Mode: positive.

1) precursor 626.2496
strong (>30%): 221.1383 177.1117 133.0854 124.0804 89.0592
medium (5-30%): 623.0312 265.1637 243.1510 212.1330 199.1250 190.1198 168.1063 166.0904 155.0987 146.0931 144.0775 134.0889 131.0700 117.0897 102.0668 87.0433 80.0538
Small ions: 133.0854 C6H13O3+, 131.0700 C6H11O3+, 89.0592 C4H9O2+, 87.0433 C4H7O2+. Often a marker: 133.0854 (polyethylene glycol unit), 89.0592 (polyethylene glycol unit); isomers are possible. No confident formula. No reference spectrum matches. It comes off at 4.6 min.

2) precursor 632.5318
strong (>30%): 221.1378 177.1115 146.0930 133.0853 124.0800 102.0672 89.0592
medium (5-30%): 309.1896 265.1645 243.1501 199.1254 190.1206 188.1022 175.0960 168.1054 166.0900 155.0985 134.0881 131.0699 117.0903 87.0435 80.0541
Small ions: 133.0853 C6H13O3+, 131.0699 C6H11O3+, 117.0903 C6H13O2+, 89.0592 C4H9O2+, 87.0435 C4H7O2+. Often a marker: 133.0853 (polyethylene glycol unit), 89.0592 (polyethylene glycol unit); isomers are possible. No confident formula. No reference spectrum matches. It comes off at 4.6 min.

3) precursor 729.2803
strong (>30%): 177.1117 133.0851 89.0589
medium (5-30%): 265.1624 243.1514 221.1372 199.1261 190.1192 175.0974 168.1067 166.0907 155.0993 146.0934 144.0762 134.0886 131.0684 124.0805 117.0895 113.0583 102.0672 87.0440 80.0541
Small ions: 133.0851 C6H13O3+, 89.0589 C4H9O2+, 87.0440 C4H7O2+. Often a marker: 133.0851 (polyethylene glycol unit), 89.0589 (polyethylene glycol unit); isomers are possible. No confident formula. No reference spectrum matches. It comes off at 4.6 min.

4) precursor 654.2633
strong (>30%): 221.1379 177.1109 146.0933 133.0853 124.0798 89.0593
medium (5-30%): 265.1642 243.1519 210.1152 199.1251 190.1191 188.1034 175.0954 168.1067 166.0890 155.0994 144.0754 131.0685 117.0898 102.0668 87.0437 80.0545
Small ions: 144.0754 C5H10N3O2+, 133.0853 C6H13O3+, 89.0593 C4H9O2+, 87.0437 C4H7O2+. Often a marker: 133.0853 (polyethylene glycol unit), 89.0593 (polyethylene glycol unit); isomers are possible. No confident formula. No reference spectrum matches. It comes off at 4.6 min.

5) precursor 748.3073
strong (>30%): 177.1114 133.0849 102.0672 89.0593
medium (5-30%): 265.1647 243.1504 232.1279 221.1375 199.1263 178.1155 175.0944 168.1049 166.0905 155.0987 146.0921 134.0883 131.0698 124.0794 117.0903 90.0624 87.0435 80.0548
Tentative composition C39H46N3O12+. Another ion of the same compound would help confirm this. It comes off at 4.6 min.

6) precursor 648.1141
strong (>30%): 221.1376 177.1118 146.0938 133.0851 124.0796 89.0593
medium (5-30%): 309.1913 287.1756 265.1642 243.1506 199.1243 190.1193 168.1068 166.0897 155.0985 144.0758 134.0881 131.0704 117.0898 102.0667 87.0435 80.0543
Small ions: 144.0758 C5H10N3O2+, 133.0851 C6H13O3+, 89.0593 C4H9O2+, 87.0435 C4H7O2+. Often a marker: 133.0851 (polyethylene glycol unit), 89.0593 (polyethylene glycol unit); isomers are possible. No confident formula. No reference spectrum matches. It comes off at 4.6 min.

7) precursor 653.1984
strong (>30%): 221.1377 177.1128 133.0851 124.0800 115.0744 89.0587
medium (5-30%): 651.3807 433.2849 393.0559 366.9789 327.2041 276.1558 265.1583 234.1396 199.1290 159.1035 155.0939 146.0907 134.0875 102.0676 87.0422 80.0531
Small ions: 146.0907 C5H12N3O2+, 133.0851 C6H13O3+, 89.0587 C4H9O2+. Often a marker: 133.0851 (polyethylene glycol unit), 89.0587 (polyethylene glycol unit); isomers are possible. No confident formula. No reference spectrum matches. It comes off at 4.8 min.

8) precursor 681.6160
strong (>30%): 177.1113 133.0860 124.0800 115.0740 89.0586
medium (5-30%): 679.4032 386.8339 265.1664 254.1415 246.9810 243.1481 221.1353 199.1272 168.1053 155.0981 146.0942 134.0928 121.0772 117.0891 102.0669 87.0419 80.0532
Small ions: 89.0586 C4H9O2+. Often a marker: 89.0586 (polyethylene glycol unit); isomers are possible. No confident formula. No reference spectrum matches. It comes off at 4.8 min.

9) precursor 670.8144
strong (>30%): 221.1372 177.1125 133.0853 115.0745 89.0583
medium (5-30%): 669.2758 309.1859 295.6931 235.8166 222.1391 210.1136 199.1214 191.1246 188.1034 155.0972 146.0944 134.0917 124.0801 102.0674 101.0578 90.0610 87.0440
Small ions: 133.0853 C6H13O3+, 89.0583 C4H9O2+, 87.0440 C4H7O2+. Often a marker: 133.0853 (polyethylene glycol unit), 89.0583 (polyethylene glycol unit); isomers are possible. No confident formula. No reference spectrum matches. It comes off at 4.8 min.

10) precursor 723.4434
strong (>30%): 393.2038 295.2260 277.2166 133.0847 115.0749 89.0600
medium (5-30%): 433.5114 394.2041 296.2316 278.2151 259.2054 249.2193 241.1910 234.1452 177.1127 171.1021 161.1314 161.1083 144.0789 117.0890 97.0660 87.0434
Small ions: 161.1314 C12H17+, 115.0749 C6H11O2+, 89.0600 C4H9O2+, 87.0434 C4H7O2+. Often a marker: 89.0600 (polyethylene glycol unit); isomers are possible. No confident formula. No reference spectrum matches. It comes off at 4.8 min.

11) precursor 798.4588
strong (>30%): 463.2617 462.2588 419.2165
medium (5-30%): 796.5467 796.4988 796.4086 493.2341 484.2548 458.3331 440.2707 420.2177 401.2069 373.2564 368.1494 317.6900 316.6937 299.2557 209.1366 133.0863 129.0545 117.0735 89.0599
Small ions: 129.0545 C6H9O3+, 89.0599 C4H9O2+. No confident formula. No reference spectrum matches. It comes off at 5.6 min.

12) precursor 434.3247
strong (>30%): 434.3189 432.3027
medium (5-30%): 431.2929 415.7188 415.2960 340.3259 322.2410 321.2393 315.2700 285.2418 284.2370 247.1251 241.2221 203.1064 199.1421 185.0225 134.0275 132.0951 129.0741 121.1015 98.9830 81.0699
Tentative composition C24H45NNaO4+. Another ion of the same compound would help confirm this. It comes off at 6.7 min.

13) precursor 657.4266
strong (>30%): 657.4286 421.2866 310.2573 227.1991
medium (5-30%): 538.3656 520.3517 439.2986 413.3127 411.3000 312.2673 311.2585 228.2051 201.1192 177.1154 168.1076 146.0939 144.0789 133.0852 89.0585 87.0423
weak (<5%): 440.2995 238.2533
Small ions: 133.0852 C6H13O3+, 89.0585 C4H9O2+. No confident formula. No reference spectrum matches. It comes off at 6.8 min.

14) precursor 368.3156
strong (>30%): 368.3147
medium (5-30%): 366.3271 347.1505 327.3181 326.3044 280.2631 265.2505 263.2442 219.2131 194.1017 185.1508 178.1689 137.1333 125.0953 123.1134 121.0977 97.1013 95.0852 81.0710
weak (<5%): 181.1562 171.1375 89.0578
Precursor loses C2H2O to 326.3044. Peaks explained: 326.3044 C20H40NO2+, 280.2631 C18H34NO+, 265.2505 C18H33O+. Tentative composition C22H42NO3+. It comes off at 7.9 min.

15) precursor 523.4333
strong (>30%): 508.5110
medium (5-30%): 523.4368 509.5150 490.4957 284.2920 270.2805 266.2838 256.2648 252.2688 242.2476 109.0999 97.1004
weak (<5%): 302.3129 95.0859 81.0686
Small ions: 109.0999 C8H13+, 97.1004 C7H13+. No confident formula. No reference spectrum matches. It comes off at 9.8 min.

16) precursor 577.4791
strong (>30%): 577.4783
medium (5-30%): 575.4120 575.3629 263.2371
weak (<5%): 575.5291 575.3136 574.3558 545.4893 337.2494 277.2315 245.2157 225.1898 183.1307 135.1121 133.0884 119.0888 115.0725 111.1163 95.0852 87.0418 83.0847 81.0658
Small ions: 135.1121 C5H15N2O2+, 111.1163 C8H15+, 95.0852 C7H11+, 83.0847 C6H11+. No confident formula. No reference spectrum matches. It comes off at 10.4 min.

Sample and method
Organism: Homo sapiens
Acquired on: maXis impact HD
Method: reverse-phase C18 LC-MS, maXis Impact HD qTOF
Material: stool (fecal swab)
Extract: 90% ethanol-water
Title: American Gut Phase 1 - Metabolomics
Keywords: human, stool, fecal, metabolome
